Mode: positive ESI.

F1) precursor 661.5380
55.055 24 C4H7+
57.070 100 C4H9+
67.055 13 C5H7+
81.068 17
87.044 25 C4H7O2+
97.101 14 C7H13+
137.132 26 C10H17+
149.126 12
173.154 12 C10H21O2+
174.126 14
213.988 9
265.096 11
327.078 94
338.305 20
383.140 18
384.144 26
439.204 38
495.266 13
Assignment: Best ion formula, uncertain: C39H74NaO6+. This scan alone may not settle the call. (p = 0.73). Retention 738 s.

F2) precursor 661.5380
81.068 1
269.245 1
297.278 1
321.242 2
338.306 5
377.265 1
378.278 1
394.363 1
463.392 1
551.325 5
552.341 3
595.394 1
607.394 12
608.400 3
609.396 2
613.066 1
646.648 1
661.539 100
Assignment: Best ion formula, uncertain: C39H74NaO6+. This scan alone may not settle the call. Retention 735 s.

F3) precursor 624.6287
57.070 22 C4H9+
58.073 6
70.065 8 C4H8N+
87.043 4
88.074 9
107.090 5
123.115 6
311.293 73 C20H39O2+
312.298 18
313.300 7
340.357 100 C22H46NO+
341.362 36
342.362 4
358.369 10 C22H48NO2+
359.370 11
624.627 23 C40H82NO3+ (precursor)
Assignment: [M+H]+ of C40H81NO3; a weak lead is 2-[2-hydroxyethyl(octadecyl)amino]ethyl octadecanoate, CCCCCCCCCCCCCCCCCCN(CCO)CCOC(=O)CCCCCCCCCCCCCCCCC or something close to it. Class: Fatty Acyls. (p = 0.70). Retention 739 s.
Ranked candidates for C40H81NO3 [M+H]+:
  70% 2-[2-hydroxyethyl(octadecyl)amino]ethyl octadecanoate, CCCCCCCCCCCCCCCCCCN(CCO)CCOC(=O)CCCCCCCCCCCCCCCCC
  30% none of these

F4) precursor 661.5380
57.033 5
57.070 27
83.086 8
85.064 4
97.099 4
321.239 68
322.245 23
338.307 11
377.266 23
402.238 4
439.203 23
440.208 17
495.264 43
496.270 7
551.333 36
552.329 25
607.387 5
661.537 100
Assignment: Best ion formula, uncertain: C39H74NaO6+. Retention 734 s.

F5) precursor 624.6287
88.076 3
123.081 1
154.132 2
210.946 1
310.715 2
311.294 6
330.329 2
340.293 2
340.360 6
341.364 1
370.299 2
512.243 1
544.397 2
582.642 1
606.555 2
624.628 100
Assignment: Best ion formula, uncertain: C40H82NO3+. Retention 734 s.

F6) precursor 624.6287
57.069 13 C4H9+
58.063 4
83.085 5 C6H11+
88.075 15 C4H10NO+
97.102 6 C7H13+
100.119 4
102.093 4
113.132 4
115.077 4
137.132 6 C10H17+
167.142 5 C11H19O+
311.294 50 C20H39O2+
312.297 19
340.356 100 C22H46NO+
341.361 19
342.367 10
358.365 5
624.628 9 C40H82NO3+ (precursor)
Assignment: [M+H]+ of C40H81NO3; a weak lead is 2-[2-hydroxyethyl(octadecyl)amino]ethyl octadecanoate, CCCCCCCCCCCCCCCCCCN(CCO)CCOC(=O)CCCCCCCCCCCCCCCCC or something close to it. Class: Fatty Acyls. (p = 0.69). Retention 738 s.
Ranked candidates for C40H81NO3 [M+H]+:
  69% 2-[2-hydroxyethyl(octadecyl)amino]ethyl octadecanoate, CCCCCCCCCCCCCCCCCCN(CCO)CCOC(=O)CCCCCCCCCCCCCCCCC
  31% none of these

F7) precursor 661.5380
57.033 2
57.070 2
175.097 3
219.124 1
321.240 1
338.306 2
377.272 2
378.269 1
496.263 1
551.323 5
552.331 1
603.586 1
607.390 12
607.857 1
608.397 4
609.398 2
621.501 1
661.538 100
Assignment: Best ion formula, uncertain: C39H74NaO6+. This scan alone may not settle the call. Retention 738 s.

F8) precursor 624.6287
57.069 3 C4H9+
69.070 3 C5H9+
88.075 3 C4H10NO+
177.113 1
311.296 10 C20H39O2+
312.295 2
340.356 18 C22H46NO+
341.363 4
371.215 1
371.324 5
466.194 5
478.390 1
624.628 100 C40H82NO3+ (precursor)
Assignment: [M+H]+ of C40H81NO3; a weak lead is 2-[2-hydroxyethyl(octadecyl)amino]ethyl octadecanoate, CCCCCCCCCCCCCCCCCCN(CCO)CCOC(=O)CCCCCCCCCCCCCCCCC or something close to it. Class: Fatty Acyls. (p = 0.67). Retention 739 s.
Ranked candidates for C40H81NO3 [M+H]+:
  67% 2-[2-hydroxyethyl(octadecyl)amino]ethyl octadecanoate, CCCCCCCCCCCCCCCCCCN(CCO)CCOC(=O)CCCCCCCCCCCCCCCCC
  33% none of these

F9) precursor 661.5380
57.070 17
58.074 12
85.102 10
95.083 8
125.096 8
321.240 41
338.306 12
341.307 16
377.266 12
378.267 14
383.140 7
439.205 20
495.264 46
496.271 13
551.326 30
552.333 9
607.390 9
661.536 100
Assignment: Best ion formula, uncertain: C39H74NaO6+. Retention 738 s.

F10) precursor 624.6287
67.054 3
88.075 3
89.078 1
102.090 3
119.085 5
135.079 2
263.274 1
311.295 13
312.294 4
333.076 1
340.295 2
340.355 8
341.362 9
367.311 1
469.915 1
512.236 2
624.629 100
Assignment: Composition C40H82NO3+; not identified further. This scan alone may not settle the call. Retention 736 s.

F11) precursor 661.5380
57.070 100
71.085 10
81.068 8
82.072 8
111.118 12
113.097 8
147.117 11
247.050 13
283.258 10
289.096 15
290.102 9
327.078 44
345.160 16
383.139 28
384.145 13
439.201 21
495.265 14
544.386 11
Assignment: Best ion formula, uncertain: C39H74NaO6+. This scan alone may not settle the call. Retention 737 s.

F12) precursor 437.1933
111.038 100
131.058 30
170.109 5
229.143 92 C12H21O4+
245.042 32 C11H10NaO5+
293.151 38 C18H22NaO2+
Assignment: Best ion formula, uncertain: C24H30NaO6+. (p = 0.59). Retention 738 s.

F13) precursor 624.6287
57.071 5 C4H9+
58.074 5
86.059 5 C4H8NO+
88.075 4
98.104 5
311.294 61 C20H39O2+
312.297 30
339.286 3
340.357 100 C22H46NO+
341.360 33
342.361 10
358.369 6 C22H48NO2+
624.630 6 C40H82NO3+ (precursor)
Assignment: Likely 2-[2-hydroxyethyl(octadecyl)amino]ethyl octadecanoate, CCCCCCCCCCCCCCCCCCN(CCO)CCOC(=O)CCCCCCCCCCCCCCCCC or a close isomer (C40H81NO3, [M+H]+). Class: Fatty Acyls. (p = 0.70). Retention 734 s.
Ranked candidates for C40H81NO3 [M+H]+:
  70% 2-[2-hydroxyethyl(octadecyl)amino]ethyl octadecanoate, CCCCCCCCCCCCCCCCCCN(CCO)CCOC(=O)CCCCCCCCCCCCCCCCC
  30% none of these

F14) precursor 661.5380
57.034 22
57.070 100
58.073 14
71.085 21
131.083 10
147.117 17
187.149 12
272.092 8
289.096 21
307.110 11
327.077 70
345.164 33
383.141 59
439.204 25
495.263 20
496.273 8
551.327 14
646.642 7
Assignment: Best ion formula, uncertain: C39H74NaO6+. This scan alone may not settle the call. Retention 734 s.

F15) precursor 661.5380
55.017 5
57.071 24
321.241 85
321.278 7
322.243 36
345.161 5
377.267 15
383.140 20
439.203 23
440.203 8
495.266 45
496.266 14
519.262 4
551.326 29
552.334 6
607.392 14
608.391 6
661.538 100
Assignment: Best ion formula, uncertain: C39H74NaO6+. Retention 735 s.

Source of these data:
Species: Tunicata
Instrument: 6545 Q-TOF LC/MS
Preparation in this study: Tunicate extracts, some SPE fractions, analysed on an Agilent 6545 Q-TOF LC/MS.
Method: Agilent 6545 Q-TOF LC/MS
Material: tunicate
Title: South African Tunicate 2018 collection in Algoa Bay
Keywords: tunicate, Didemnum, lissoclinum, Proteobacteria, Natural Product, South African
